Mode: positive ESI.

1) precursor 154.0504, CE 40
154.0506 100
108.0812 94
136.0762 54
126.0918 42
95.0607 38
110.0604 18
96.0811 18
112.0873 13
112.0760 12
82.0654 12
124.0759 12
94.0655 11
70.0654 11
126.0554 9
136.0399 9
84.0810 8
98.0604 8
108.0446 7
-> Ion C7H8NO3+, likely [M+H]+ of C7H7NO3; structure open.

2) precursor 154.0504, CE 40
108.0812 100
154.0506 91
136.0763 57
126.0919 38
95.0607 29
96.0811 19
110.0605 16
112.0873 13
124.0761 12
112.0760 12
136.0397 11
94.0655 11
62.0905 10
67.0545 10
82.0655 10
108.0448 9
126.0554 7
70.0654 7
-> Ion C7H8NO3+, likely [M+H]+ of C7H7NO3; structure open.

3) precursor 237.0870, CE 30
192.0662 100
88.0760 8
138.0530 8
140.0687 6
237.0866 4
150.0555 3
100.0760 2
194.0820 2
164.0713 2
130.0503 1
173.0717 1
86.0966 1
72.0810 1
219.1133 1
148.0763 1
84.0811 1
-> [M+H]+ of C11H12N2O4; a weak lead is Formylkynurenine, NC(CC(=O)c1ccccc1NC=O)C(=O)O or something close to it. A better scan would help confirm this. (p = 0.55).
Chance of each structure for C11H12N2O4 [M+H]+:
Formylkynurenine, NC(CC(=O)c1ccccc1NC=O)C(=O)O 15%
other 85%
Peak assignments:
m/z 192.0662 C10H10NO3+ loss of CH3NO
m/z 237.0866 precursor

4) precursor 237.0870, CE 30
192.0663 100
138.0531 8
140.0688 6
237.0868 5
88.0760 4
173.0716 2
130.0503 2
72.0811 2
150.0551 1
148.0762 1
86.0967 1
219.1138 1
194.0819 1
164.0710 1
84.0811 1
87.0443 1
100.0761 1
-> [M+H]+ of C11H12N2O4; a weak lead is Formylkynurenine, NC(CC(=O)c1ccccc1NC=O)C(=O)O or something close to it. A better scan would help confirm this. (p = 0.56).
Chance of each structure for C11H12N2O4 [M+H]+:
Formylkynurenine, NC(CC(=O)c1ccccc1NC=O)C(=O)O 17%
other 83%
Peak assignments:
m/z 192.0663 C10H10NO3+ loss of CH3NO
m/z 237.0868 precursor

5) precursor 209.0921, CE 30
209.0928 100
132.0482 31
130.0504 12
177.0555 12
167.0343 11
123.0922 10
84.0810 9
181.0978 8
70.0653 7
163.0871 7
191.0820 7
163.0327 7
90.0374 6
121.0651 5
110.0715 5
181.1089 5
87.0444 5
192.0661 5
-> Ion C10H13N2O3+, likely [M+H]+ of C10H12N2O3; structure open. (p = 0.71).
Peak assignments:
m/z 70.0653 C4H8N+
m/z 84.0810 C5H10N+
m/z 87.0444 C4H7O2+
m/z 121.0651 C8H9O+ loss of C2H4N2O2
m/z 123.0922 C7H11N2+ loss of C3H2O3
m/z 130.0504 C5H8NO3+ loss of C5H5N
m/z 163.0871 C9H11N2O+ loss of CH2O2
m/z 181.0978 C9H13N2O2+ loss of CO
m/z 191.0820 C10H11N2O2+ loss of H2O
m/z 192.0661 C10H10NO3+ loss of NH3
m/z 209.0928 precursor

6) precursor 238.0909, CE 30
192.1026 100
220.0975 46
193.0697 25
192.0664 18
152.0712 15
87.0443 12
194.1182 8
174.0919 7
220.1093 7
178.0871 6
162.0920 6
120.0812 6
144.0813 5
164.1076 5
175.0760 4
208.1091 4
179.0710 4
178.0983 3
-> Neutral losses: CH3NO to 193.0697. Low-mass fragments fit 174.0919 C11H12NO+, 162.0920 C10H12NO+, 152.0712 C8H10NO2+, 120.0812 C8H10N+, 87.0443 C4H7O2+.

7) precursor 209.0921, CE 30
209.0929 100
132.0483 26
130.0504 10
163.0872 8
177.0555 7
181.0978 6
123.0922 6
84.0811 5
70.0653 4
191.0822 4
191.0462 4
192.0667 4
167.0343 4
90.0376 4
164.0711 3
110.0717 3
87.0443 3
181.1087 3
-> Ion C10H13N2O3+, likely [M+H]+ of C10H12N2O3; structure open. (p = 0.71).
Peak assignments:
m/z 70.0653 C4H8N+
m/z 84.0811 C5H10N+
m/z 87.0443 C4H7O2+
m/z 123.0922 C7H11N2+ loss of C3H2O3
m/z 130.0504 C5H8NO3+ loss of C5H5N
m/z 163.0872 C9H11N2O+ loss of CH2O2
m/z 164.0711 C9H10NO2+ loss of CH3NO
m/z 181.0978 C9H13N2O2+ loss of CO
m/z 191.0822 C10H11N2O2+ loss of H2O
m/z 192.0667 C10H10NO3+ loss of NH3
m/z 209.0929 precursor

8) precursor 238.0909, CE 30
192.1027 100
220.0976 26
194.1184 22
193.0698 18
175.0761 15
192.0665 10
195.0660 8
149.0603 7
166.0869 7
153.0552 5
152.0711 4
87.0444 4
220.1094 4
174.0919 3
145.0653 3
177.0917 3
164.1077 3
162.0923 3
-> Neutral losses: CH3NO to 193.0698. Ranked ion formulas (unconfirmed): C12H16NO2S+, score 0.32.

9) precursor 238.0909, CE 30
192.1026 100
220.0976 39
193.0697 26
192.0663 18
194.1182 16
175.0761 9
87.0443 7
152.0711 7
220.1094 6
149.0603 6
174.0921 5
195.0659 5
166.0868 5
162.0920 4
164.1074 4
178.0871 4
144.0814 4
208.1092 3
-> Neutral losses: CH3NO to 193.0697. Low-mass fragments fit 152.0711 C8H10NO2+, 87.0443 C4H7O2+.

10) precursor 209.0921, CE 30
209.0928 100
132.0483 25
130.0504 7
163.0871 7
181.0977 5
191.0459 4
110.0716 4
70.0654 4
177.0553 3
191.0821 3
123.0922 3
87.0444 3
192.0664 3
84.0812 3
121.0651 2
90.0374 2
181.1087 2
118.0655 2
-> Ion C10H13N2O3+, likely [M+H]+ of C10H12N2O3; structure open.

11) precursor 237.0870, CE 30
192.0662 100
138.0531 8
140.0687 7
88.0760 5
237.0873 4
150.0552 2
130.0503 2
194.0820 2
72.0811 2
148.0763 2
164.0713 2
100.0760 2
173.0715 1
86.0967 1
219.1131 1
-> [M+H]+ of C11H12N2O4; a weak lead is Formylkynurenine, NC(CC(=O)c1ccccc1NC=O)C(=O)O or something close to it. A better scan would help confirm this. (p = 0.53).
Chance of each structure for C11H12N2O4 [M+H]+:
Formylkynurenine, NC(CC(=O)c1ccccc1NC=O)C(=O)O 15%
other 85%
Peak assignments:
m/z 192.0662 C10H10NO3+ loss of CH3NO
m/z 237.0873 precursor

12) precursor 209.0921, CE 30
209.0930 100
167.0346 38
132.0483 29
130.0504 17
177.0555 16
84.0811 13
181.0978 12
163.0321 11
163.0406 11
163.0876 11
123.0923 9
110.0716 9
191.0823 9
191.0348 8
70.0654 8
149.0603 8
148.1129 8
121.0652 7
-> Ion C10H13N2O3+, likely [M+H]+ of C10H12N2O3; structure open.

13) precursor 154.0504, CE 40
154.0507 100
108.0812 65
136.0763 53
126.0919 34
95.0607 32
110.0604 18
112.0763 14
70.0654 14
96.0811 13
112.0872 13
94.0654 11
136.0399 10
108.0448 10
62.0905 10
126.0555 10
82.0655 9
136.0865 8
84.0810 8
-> Ion C7H8NO3+, likely [M+H]+ of C7H7NO3; structure open.

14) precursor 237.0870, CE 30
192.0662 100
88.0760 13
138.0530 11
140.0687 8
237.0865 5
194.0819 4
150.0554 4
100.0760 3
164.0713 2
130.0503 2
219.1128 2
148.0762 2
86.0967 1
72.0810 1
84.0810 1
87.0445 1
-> [M+H]+ of C11H12N2O4; a weak lead is Formylkynurenine, NC(CC(=O)c1ccccc1NC=O)C(=O)O or something close to it. A better scan would help confirm this. (p = 0.57).
Chance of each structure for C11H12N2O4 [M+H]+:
Formylkynurenine, NC(CC(=O)c1ccccc1NC=O)C(=O)O 17%
other 83%
Peak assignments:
m/z 192.0662 C10H10NO3+ loss of CH3NO
m/z 237.0865 precursor

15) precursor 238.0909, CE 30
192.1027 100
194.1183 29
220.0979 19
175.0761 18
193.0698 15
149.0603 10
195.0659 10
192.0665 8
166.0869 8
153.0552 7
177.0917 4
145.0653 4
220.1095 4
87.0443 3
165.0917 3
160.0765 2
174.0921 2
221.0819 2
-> Neutral losses: CH3NO to 193.0698. Ranked ion formulas (unconfirmed): C12H16NO2S+, score 0.35.

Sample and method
Instrument: Thermo Orbitrap Exploris 480
Preparation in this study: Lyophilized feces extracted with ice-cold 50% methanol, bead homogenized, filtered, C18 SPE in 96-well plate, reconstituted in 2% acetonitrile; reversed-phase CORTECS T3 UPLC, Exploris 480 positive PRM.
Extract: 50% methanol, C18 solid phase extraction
Material: feces
Clinical group: ME/CFS patient
Sample: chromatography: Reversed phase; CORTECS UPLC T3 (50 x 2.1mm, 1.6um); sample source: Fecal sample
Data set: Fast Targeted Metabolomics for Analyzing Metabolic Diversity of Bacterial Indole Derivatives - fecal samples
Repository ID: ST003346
